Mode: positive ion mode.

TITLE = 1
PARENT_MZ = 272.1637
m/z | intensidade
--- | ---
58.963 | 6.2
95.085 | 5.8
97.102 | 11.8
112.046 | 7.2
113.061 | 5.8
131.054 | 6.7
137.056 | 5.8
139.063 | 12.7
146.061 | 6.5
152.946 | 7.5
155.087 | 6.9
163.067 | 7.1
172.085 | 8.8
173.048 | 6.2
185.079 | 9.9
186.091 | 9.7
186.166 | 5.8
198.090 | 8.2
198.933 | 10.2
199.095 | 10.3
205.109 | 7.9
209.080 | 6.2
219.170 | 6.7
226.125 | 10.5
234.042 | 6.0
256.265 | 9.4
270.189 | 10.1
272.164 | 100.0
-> Best ion formula, uncertain: C17H22NO2+. Observed at 298 s.

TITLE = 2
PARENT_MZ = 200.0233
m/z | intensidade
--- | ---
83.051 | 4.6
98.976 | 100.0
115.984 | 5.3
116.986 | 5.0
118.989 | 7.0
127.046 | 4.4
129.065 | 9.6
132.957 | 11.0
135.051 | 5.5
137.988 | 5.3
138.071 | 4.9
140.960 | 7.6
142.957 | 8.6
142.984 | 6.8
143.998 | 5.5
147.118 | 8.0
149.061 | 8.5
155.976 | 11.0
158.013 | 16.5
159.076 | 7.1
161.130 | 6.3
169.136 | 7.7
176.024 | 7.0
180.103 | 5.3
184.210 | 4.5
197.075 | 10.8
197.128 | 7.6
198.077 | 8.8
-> Reads as inorganic or metal-containing ion. A better scan would help confirm this. Confidence 0.76. Observed at 343 s.

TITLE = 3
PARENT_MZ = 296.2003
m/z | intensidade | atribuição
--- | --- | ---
97.990 | 4.3 | 
103.055 | 4.1 | C8H7+
158.059 | 9.4 | C10H8NO+
159.068 | 100.0 | C10H9NO+•
160.074 | 21.6 | 
172.076 | 47.0 | C11H10NO+
173.079 | 8.6 | 
183.068 | 12.8 | C12H9NO+•
184.076 | 14.6 | C12H10NO+
185.081 | 7.9 | 
186.088 | 4.1 | 
196.077 | 13.3 | 
197.083 | 4.5 | 
198.090 | 11.3 | C13H12NO+
210.091 | 23.2 | C14H12NO+
211.101 | 6.4 | 
224.106 | 10.9 | C15H14NO+
296.201 | 26.2 | C20H26NO+ precursor
-> Best ion formula, uncertain: C20H26NO+. Likely class: Quinolines and derivatives. Confidence 0.81. Observed at 353 s.

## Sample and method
Organism or sample type: Pseudomonas aeruginosa
Acquired on: maXis
Study design: Example dataset for a feature-based molecular networking protocol for metabolite annotation, using LC-MS/MS data from Pseudomonas aeruginosa PA14.
Method: Bruker maXis LC-MS/MS
Strain: PA14
Dataset: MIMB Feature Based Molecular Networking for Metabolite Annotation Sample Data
